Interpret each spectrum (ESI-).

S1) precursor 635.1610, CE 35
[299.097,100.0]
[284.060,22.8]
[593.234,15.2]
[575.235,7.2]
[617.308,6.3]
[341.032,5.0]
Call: Formula candidates: C33H33O9P2- 0.17. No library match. Retention time: 53.2 min.

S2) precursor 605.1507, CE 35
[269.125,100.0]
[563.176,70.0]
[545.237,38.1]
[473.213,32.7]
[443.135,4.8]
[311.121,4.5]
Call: Best ion formula, uncertain: C28H29O15-. A better scan would help confirm this. Much of the strong signal is not assigned to this ion. Retention time: 53.4 min.

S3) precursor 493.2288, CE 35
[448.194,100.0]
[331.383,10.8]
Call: Formula candidates: C22H37O12- 0.57. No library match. Retention time: 53.4 min.

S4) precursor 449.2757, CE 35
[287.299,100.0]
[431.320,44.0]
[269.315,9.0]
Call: Ion formula C22H41O9-; adduct and structure open. A better scan would help confirm this. Much of the strong signal is not assigned to this ion. Retention time: 53.5 min.

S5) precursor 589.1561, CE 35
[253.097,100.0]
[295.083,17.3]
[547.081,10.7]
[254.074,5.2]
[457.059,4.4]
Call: Ion formula C28H29O14-; adduct and structure open. A better scan would help confirm this. Much of the strong signal is not assigned to this ion. Retention time: 53.7 min.

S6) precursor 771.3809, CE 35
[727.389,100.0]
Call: Best ion formula, uncertain: C38H59O16-. Retention time: 53.9 min.
Fragment ions: 727.389 C37H59O14- (loss of CO2)

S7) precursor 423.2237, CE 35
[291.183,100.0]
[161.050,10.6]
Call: Best ion formula, uncertain: C19H35O10-. Retention time: 53.9 min.

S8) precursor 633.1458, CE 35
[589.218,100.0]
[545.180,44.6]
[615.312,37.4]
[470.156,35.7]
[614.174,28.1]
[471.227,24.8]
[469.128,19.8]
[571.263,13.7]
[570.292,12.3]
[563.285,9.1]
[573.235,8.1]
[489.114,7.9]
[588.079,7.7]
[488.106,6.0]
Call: Best ion formula, uncertain: C29H29O16-. A better scan would help confirm this. Much of the strong signal is not assigned to this ion. Retention time: 54.0 min.

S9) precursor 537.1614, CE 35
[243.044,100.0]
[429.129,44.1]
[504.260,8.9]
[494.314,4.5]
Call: Best ion formula, uncertain: C25H29O13-. A better scan would help confirm this. Retention time: 54.1 min.
Candidates for C25H30O13 [M-H]-, with the chance of each: O=C(OCc1ccccc1)c1c(O)cccc1OC1OC(CO)C(O)C(O)C1OC1OCC(O)(CO)C1O (7%); O=C(OCc1ccccc1)c1ccc(OC2OC(COC3OCC(O)C(O)C3O)C(O)C(O)C2O)cc1O (5%); something else (88%)

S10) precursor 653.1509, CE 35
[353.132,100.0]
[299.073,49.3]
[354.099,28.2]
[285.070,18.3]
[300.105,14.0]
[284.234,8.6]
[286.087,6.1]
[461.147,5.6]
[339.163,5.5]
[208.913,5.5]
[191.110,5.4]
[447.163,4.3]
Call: Best ion formula, uncertain: C32H28F3N4O4S2-. A better scan would help confirm this. Retention time: 54.2 min.
Candidates for C32H29F3N4O4S2 [M-H]-, with the chance of each: CCCCc1nn(-c2ccccc2C(F)(F)F)c(=O)n1Cc1ccc(-c2ccccc2S(=O)(=O)NC(=O)c2ccc(C)s2)cc1 (11%); CCCCc1nn(-c2ccccc2C(F)(F)F)c(=O)n1Cc1ccc(-c2ccccc2S(=O)(=O)NC(=O)c2sccc2C)cc1 (7%); something else (82%)

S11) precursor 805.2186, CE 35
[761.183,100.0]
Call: Best ion formula, uncertain: C37H41O20-. A better scan would help confirm this. Much of the strong signal is not assigned to this ion. Retention time: 54.3 min.

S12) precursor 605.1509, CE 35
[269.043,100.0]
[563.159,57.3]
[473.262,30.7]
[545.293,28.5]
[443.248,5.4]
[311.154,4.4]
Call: Ion formula C28H29O15-; adduct and structure open. A better scan would help confirm this. Much of the strong signal is not assigned to this ion. Retention time: 54.4 min.

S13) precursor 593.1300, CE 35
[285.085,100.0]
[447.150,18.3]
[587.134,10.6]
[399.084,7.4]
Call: Formula candidates: C22H31N2O13P2- 0.44. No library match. Retention time: 54.4 min.

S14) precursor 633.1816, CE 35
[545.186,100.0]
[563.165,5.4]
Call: Best ion formula, uncertain: C30H33O15-. A better scan would help confirm this. Retention time: 54.5 min.

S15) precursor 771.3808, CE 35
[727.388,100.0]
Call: Best ion formula, uncertain: C38H59O16-. Retention time: 54.6 min.
Fragment ions: 727.388 C37H59O14- (loss of CO2)

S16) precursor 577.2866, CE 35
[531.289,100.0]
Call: Best ion formula, uncertain: C27H45O13-. A better scan would help confirm this. Retention time: 54.7 min.

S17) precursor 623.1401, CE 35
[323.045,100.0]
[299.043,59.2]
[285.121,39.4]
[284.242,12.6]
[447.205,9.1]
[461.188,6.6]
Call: Ion formula C31H27O14-; adduct and structure open. A better scan would help confirm this. Retention time: 54.8 min.

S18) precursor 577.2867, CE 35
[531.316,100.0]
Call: Best ion formula, uncertain: C27H45O13-. A better scan would help confirm this. Much of the strong signal is not assigned to this ion. Retention time: 54.8 min.

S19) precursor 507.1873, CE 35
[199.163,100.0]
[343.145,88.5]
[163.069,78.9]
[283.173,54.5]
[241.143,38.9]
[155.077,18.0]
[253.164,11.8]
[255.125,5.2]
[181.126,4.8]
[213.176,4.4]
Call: Ion formula C25H31O11-; adduct and structure open. A better scan would help confirm this. Much of the strong signal is not assigned to this ion. Retention time: 54.8 min.

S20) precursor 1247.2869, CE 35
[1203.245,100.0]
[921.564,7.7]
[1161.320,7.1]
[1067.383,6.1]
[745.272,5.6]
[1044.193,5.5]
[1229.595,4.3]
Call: Ion formula C62H55O28-; adduct and structure open. This ion alone may not settle the call. Much of the strong signal is not assigned to this ion. Retention time: 54.9 min.

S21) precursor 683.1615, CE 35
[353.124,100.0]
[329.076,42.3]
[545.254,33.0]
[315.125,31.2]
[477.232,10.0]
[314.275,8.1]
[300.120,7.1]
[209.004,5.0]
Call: Best ion formula, uncertain: C33H31O16-. A better scan would help confirm this. Retention time: 55.0 min.
Fragment ions: 315.125 C18H19O5-; 353.124 C17H21O8-

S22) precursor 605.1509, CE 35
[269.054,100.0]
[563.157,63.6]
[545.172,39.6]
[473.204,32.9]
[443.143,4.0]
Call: Ion formula C28H29O15-; adduct and structure open. A better scan would help confirm this. Much of the strong signal is not assigned to this ion. Retention time: 55.1 min.

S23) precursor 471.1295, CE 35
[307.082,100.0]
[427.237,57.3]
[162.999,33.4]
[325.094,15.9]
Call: [M-H]- of C24H24O10; a weak lead is O=C(C=Cc1ccc(O)cc1)OCC1OC(OC(=O)C=Cc2ccc(O)cc2)C(O)C(O)C1O or something close to it. A better scan would help confirm this. Retention time: 55.2 min.
Fragment ions: 307.082 C15H15O7-; 325.094 C15H17O8-

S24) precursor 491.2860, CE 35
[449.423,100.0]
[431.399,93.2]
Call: Best ion formula, uncertain: C24H43O10-. Much of the strong signal is not assigned to this ion. Retention time: 55.4 min.

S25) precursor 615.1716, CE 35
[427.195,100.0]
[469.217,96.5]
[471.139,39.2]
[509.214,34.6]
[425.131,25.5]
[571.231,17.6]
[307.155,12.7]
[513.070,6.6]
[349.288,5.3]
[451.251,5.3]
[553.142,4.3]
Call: Ion formula C30H31O14-; adduct and structure open. A better scan would help confirm this. Much of the strong signal is not assigned to this ion. Retention time: 55.5 min.

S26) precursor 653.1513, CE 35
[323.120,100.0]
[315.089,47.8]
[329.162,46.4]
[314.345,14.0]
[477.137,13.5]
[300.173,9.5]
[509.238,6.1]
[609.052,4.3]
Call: Ion formula C32H29O15-; adduct and structure open. A better scan would help confirm this. Much of the strong signal is not assigned to this ion. Retention time: 55.5 min.

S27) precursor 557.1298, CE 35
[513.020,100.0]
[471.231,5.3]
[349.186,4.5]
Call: Best ion formula, uncertain: C27H25O13-. A better scan would help confirm this. Much of the strong signal is not assigned to this ion. Retention time: 55.6 min.

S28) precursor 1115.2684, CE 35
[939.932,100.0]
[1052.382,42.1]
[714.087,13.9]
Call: Best ion formula, uncertain: C54H51O26-. This ion alone may not settle the call. Much of the strong signal is not assigned to this ion. Retention time: 55.8 min.

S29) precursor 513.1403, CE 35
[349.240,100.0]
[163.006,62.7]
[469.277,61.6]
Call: Ion formula C26H25O11-; adduct and structure open. A better scan would help confirm this. Much of the strong signal is not assigned to this ion. Retention time: 56.0 min.

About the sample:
Listed for the study as a whole: Petroselinum crispum, blank sample
Mass spectrometer: LTQ-FT (Thermo Fisher Scientific)
This injection: cultivar: Paramount; organism: Petroselinum crispum; tissue: shoot; treatment: greenhouse grown, 34S labeled
Dataset: LC-MS analysis of parsley
Accession: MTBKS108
